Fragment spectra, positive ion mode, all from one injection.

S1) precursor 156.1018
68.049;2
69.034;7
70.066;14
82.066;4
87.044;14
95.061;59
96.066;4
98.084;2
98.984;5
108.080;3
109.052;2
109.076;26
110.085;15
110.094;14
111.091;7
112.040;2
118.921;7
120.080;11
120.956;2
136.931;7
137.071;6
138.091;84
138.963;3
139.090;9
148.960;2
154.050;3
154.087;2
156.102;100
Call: The ion is C8H14NO2+. This scan alone may not settle the call. Elutes at 16 s.

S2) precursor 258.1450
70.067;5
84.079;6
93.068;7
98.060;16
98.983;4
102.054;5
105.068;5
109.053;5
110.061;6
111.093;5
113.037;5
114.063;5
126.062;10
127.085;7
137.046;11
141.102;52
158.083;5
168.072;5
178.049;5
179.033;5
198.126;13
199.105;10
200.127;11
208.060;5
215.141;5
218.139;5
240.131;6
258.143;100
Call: Mass differences fit C2H4O2 to 198.126. Formula candidates: C11H20N3O4+ 0.65. The first would be C11H19N3O4 as [M+H]+. Assuming C11H20N3O4+: peaks explained: 218.139 C10H20NO4+, 215.141 C10H19N2O3+, 200.127 C10H18NO3+, 141.102 C7H13N2O+, 111.093 C6H11N2+, 110.061 C6H8NO+, 98.060 C5H8NO+. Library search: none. Elutes at 20 s.

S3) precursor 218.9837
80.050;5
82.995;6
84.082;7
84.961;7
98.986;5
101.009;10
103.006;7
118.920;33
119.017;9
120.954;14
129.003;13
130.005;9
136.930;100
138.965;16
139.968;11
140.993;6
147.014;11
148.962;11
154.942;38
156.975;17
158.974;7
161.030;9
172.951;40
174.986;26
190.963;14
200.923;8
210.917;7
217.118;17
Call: Likely inorganic or metal-containing ion. Elutes at 15 s.

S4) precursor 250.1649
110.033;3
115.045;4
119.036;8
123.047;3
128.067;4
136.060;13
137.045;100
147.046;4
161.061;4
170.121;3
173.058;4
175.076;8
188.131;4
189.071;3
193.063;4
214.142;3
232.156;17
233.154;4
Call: Likely formula C11H23NO5 ([M+H]+, ion C11H24NO5+). Likely class: Organooxygen compounds. This scan alone may not settle the call. Elutes at 29 s.
Ranked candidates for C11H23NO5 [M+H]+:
  3,4,5,6-tetrahydroxy-2-(pentylamino)hexanal, CCCCCNC(C=O)C(O)C(O)C(O)CO, p=30%
  CC(C)CCNC(C=O)C(O)C(O)C(O)CO (in silico), p=6%
  3-[butyl(methyl)amino]-6-(hydroxymethyl)oxane-2,4,5-triol, CCCCN(C)C1C(O)OC(CO)C(O)C1O, p=5%
  something else, p=59%
Peak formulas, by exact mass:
  136.060: C4H10NO4+ (C7H14O lost)
  137.045: C4H9O5+ (C7H15N lost)
  232.156: C11H22NO4+ (H2O lost)

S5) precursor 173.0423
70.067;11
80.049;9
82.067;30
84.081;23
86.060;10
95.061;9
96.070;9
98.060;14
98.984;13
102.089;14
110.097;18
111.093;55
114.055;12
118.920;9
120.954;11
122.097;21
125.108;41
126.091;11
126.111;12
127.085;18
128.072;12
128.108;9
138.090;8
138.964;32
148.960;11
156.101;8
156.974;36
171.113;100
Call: No confident formula. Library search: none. Elutes at 17 s.

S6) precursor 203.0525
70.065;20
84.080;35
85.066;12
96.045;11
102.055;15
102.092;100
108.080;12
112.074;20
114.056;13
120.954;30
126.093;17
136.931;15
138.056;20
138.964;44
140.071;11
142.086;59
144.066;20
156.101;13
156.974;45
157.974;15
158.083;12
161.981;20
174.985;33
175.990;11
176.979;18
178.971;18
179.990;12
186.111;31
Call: Likely inorganic or metal-containing ion. This scan alone may not settle the call. Elutes at 17 s.

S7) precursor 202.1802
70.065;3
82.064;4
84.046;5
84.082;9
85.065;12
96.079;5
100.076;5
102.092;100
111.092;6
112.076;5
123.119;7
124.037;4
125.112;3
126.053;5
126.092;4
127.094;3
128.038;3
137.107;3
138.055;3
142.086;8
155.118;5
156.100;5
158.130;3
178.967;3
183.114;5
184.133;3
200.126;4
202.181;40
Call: Likely formula C11H23NO2 ([M+H]+, ion C11H24NO2+). This scan alone may not settle the call. Elutes at 21 s.
Ranked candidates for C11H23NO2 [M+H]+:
  4-Hydroxy-1-(2-hydroxyethyl)-2,2,6,6-tetramethylpiperidine, CC1(C)CC(O)CC(C)(C)N1CCO, p=23%
  something else, p=77%
Peak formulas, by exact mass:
  84.046: C4H6NO+ (C7H18O lost)
  84.082: C5H10N+ (C6H14O2 lost)
  85.065: C5H9O+ (C6H15NO lost)
  100.076: C5H10NO+ (C6H14O lost)
  102.092: C5H12NO+ (C6H12O lost)
  202.181: C11H24NO2+ (precursor)

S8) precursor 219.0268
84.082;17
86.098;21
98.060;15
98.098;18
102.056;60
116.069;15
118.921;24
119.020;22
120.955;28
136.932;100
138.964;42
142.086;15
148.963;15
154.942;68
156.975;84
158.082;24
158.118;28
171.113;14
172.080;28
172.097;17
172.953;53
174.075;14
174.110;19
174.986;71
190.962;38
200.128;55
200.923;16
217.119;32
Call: Likely inorganic or metal-containing ion. This scan alone may not settle the call. Elutes at 16 s.

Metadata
Organism: Ceratotherium simum simum
Mass spectrometer: maXis
Study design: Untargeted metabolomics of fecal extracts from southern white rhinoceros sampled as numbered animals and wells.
Extract: methanol
Method: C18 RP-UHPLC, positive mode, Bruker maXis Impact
Material: feces
Title: SD Zoo - TheWilds - Maxis
Repository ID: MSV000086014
